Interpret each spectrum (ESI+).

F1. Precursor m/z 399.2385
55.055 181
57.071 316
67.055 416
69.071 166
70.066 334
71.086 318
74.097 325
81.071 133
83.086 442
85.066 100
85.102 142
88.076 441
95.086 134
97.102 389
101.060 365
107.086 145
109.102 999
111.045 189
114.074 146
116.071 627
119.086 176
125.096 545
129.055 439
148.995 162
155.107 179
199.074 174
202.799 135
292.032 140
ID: Low-mass fragments fit 129.055 C6H9O3+, 119.086 C9H11+, 116.071 C5H10NO2+, 111.045 C6H7O2+, 109.102 C8H13+, 107.086 C8H11+, 101.060 C5H9O2+, 97.102 C7H13+, 95.086 C7H11+, 88.076 C4H10NO+, 85.102 C6H13+, 85.066 C5H9O+, 83.086 C6H11+, 81.071 C6H9+, 74.097 C4H12N+, 71.086 C5H11+, 70.066 C4H8N+, 69.071 C5H9+, 67.055 C5H7+, 57.071 C4H9+, 55.055 C4H7+. Often a marker: 70.066 (proline immonium); isomers are possible. RT = 477 s

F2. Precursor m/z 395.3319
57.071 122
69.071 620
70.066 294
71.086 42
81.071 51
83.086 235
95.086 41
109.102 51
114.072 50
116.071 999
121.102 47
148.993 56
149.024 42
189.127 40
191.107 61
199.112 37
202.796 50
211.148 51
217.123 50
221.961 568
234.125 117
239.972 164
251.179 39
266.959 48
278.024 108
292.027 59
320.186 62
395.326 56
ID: Low-mass fragments fit 116.071 C5H10NO2+, 109.102 C8H13+, 83.086 C6H11+, 81.071 C6H9+, 70.066 C4H8N+, 69.071 C5H9+, 57.071 C4H9+. Often a marker: 70.066 (proline immonium); isomers are possible. RT = 469 s

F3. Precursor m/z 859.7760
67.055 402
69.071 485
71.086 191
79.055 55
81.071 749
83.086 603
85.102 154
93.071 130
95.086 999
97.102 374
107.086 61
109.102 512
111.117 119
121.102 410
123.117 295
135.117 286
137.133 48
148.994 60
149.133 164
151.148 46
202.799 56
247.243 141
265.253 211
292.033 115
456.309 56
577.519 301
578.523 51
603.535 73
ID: Low-mass fragments fit 149.133 C11H17+, 123.117 C9H15+, 121.102 C9H13+, 111.117 C8H15+, 109.102 C8H13+, 107.086 C8H11+, 97.102 C7H13+, 95.086 C7H11+, 93.071 C7H9+, 85.102 C6H13+, 83.086 C6H11+, 81.071 C6H9+, 79.055 C6H7+, 71.086 C5H11+, 69.071 C5H9+, 67.055 C5H7+. RT = 483 s

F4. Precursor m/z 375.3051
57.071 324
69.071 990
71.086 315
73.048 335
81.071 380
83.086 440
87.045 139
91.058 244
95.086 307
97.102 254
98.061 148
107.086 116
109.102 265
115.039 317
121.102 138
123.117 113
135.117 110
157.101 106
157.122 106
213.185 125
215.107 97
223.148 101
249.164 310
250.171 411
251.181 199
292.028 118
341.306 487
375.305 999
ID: Low-mass fragments fit 157.101 C12H13+, 123.117 C9H15+, 121.102 C9H13+, 115.039 C5H7O3+, 109.102 C8H13+, 107.086 C8H11+, 98.061 C5H8NO+, 97.102 C7H13+, 95.086 C7H11+, 87.045 C4H7O2+, 83.086 C6H11+, 81.071 C6H9+, 71.086 C5H11+, 69.071 C5H9+, 57.071 C4H9+. RT = 478 s

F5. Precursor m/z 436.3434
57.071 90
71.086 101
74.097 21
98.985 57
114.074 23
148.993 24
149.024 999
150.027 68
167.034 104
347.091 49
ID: Low-mass fragments fit 71.086 C5H11+, 57.071 C4H9+. RT = 463 s

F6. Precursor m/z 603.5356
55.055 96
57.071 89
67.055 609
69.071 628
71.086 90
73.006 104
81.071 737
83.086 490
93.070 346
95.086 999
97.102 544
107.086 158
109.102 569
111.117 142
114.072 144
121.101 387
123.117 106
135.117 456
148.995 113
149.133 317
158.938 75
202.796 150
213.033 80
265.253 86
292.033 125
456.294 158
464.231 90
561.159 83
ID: Low-mass fragments fit 149.133 C11H17+, 123.117 C9H15+, 121.101 C9H13+, 111.117 C8H15+, 109.102 C8H13+, 107.086 C8H11+, 97.102 C7H13+, 95.086 C7H11+, 93.070 C7H9+, 83.086 C6H11+, 81.071 C6H9+, 71.086 C5H11+, 69.071 C5H9+, 67.055 C5H7+, 57.071 C4H9+, 55.055 C4H7+. RT = 462 s

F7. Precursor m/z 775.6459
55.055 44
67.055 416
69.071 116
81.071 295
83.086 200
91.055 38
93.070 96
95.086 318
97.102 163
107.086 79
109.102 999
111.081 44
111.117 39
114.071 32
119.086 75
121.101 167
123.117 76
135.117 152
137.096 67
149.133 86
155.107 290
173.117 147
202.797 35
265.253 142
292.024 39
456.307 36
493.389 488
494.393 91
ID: Low-mass fragments fit 149.133 C11H17+, 123.117 C9H15+, 121.101 C9H13+, 119.086 C9H11+, 109.102 C8H13+, 107.086 C8H11+, 97.102 C7H13+, 95.086 C7H11+, 93.070 C7H9+, 83.086 C6H11+, 81.071 C6H9+, 69.071 C5H9+, 67.055 C5H7+. RT = 470 s

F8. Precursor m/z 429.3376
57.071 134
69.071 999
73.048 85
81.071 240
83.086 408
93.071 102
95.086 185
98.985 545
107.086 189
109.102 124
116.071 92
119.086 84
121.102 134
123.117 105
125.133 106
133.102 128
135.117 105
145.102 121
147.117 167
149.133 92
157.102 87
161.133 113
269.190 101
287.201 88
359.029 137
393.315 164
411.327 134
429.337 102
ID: Low-mass fragments fit 161.133 C12H17+, 157.102 C12H13+, 149.133 C11H17+, 147.117 C11H15+, 145.102 C11H13+, 133.102 C10H13+, 125.133 C9H17+, 123.117 C9H15+, 121.102 C9H13+, 119.086 C9H11+, 116.071 C5H10NO2+, 109.102 C8H13+, 107.086 C8H11+, 95.086 C7H11+, 93.071 C7H9+, 83.086 C6H11+, 81.071 C6H9+, 69.071 C5H9+, 57.071 C4H9+. RT = 468 s

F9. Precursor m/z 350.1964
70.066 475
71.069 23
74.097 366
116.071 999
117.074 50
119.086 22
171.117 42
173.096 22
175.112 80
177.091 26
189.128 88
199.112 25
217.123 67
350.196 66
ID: Low-mass fragments fit 116.071 C5H10NO2+, 74.097 C4H12N+, 70.066 C4H8N+. Often a marker: 70.066 (proline immonium); isomers are possible. RT = 459 s

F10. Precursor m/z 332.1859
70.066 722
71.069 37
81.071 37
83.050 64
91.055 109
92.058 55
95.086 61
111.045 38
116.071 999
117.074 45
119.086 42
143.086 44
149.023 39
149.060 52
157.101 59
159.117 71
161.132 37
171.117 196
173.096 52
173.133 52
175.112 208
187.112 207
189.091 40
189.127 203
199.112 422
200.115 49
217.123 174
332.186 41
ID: Low-mass fragments fit 171.117 C13H15+, 159.117 C12H15+, 157.101 C12H13+, 116.071 C5H10NO2+, 95.086 C7H11+, 91.055 C7H7+, 83.050 C5H7O+, 70.066 C4H8N+. Often a marker: 70.066 (proline immonium); isomers are possible. RT = 513 s

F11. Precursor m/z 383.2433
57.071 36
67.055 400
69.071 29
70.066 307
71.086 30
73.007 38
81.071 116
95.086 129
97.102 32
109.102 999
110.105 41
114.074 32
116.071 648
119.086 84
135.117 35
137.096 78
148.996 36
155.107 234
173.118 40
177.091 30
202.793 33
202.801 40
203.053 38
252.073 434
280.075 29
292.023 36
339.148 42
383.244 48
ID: Low-mass fragments fit 119.086 C9H11+, 116.071 C5H10NO2+, 109.102 C8H13+, 95.086 C7H11+, 81.071 C6H9+, 70.066 C4H8N+, 67.055 C5H7+. Often a marker: 70.066 (proline immonium); isomers are possible. RT = 467 s

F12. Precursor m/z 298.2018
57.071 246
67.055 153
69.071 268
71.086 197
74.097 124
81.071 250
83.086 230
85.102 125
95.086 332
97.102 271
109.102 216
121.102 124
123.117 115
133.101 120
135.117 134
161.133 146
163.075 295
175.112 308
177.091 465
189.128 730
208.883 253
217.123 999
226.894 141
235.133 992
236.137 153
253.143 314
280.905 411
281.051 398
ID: Low-mass fragments fit 161.133 C12H17+, 133.101 C10H13+, 123.117 C9H15+, 121.102 C9H13+, 109.102 C8H13+, 97.102 C7H13+, 95.086 C7H11+, 85.102 C6H13+, 83.086 C6H11+, 81.071 C6H9+, 74.097 C4H12N+, 71.086 C5H11+, 69.071 C5H9+, 67.055 C5H7+, 57.071 C4H9+. RT = 504 s

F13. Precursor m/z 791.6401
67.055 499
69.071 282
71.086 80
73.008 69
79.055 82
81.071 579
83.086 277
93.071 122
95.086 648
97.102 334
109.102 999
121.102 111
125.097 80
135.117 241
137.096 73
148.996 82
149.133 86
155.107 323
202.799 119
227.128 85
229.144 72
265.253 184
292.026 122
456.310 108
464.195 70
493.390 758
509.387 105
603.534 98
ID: Low-mass fragments fit 149.133 C11H17+, 125.097 C8H13O+, 121.102 C9H13+, 109.102 C8H13+, 97.102 C7H13+, 95.086 C7H11+, 93.071 C7H9+, 83.086 C6H11+, 81.071 C6H9+, 79.055 C6H7+, 71.086 C5H11+, 69.071 C5H9+, 67.055 C5H7+. RT = 478 s

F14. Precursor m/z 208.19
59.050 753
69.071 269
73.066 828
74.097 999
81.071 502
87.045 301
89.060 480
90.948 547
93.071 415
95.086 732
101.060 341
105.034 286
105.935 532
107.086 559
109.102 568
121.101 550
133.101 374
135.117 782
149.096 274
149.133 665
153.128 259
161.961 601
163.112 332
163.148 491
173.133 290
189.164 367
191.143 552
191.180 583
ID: Low-mass fragments fit 74.097 C4H12N+. RT = 492 s

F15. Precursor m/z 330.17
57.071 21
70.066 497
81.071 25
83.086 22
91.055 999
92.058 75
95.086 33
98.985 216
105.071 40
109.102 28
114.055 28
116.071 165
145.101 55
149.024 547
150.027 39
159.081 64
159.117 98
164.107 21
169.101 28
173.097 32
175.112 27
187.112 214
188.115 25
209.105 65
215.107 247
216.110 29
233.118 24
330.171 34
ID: Low-mass fragments fit 159.117 C12H15+, 145.101 C11H13+, 116.071 C5H10NO2+, 91.055 C7H7+, 70.066 C4H8N+. Often a marker: 91.055 (benzyl or tropylium), 70.066 (proline immonium); isomers are possible. RT = 510 s

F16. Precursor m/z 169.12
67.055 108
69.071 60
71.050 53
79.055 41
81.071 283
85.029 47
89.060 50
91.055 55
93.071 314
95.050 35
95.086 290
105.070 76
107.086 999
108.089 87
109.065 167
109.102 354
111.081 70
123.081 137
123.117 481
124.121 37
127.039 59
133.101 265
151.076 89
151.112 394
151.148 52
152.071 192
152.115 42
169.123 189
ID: Low-mass fragments fit 123.081 C8H11O+, 111.081 C7H11O+, 109.065 C7H9O+, 95.086 C7H11+, 93.071 C7H9+, 89.060 C4H9O2+. RT = 501 s

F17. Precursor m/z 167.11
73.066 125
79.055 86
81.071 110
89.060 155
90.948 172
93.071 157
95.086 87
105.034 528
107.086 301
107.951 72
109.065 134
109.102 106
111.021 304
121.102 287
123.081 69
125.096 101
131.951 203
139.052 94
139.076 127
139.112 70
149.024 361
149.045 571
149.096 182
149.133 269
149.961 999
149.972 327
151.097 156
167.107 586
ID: Unassigned. RT = 519 s

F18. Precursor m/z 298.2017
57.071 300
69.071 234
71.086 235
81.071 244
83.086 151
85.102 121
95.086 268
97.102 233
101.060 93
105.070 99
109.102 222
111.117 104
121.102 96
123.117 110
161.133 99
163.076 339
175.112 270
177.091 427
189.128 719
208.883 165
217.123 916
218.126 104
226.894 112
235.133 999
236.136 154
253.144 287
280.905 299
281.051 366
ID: Low-mass fragments fit 161.133 C12H17+, 123.117 C9H15+, 121.102 C9H13+, 111.117 C8H15+, 109.102 C8H13+, 105.070 C8H9+, 101.060 C5H9O2+, 97.102 C7H13+, 95.086 C7H11+, 85.102 C6H13+, 83.086 C6H11+, 81.071 C6H9+, 71.086 C5H11+, 69.071 C5H9+, 57.071 C4H9+. RT = 463 s

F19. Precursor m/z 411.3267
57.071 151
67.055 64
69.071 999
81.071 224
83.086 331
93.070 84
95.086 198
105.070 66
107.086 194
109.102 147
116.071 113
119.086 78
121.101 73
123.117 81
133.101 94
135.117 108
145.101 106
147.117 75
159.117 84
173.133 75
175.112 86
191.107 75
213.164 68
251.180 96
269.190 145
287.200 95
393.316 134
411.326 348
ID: Low-mass fragments fit 159.117 C12H15+, 147.117 C11H15+, 145.101 C11H13+, 133.101 C10H13+, 123.117 C9H15+, 121.101 C9H13+, 119.086 C9H11+, 116.071 C5H10NO2+, 109.102 C8H13+, 107.086 C8H11+, 105.070 C8H9+, 95.086 C7H11+, 93.070 C7H9+, 83.086 C6H11+, 81.071 C6H9+, 69.071 C5H9+, 67.055 C5H7+, 57.071 C4H9+. RT = 465 s

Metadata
Species: Aspergillus aculeatus
Acquired on: Q Exactive
Dataset: FAC-MS A terreus
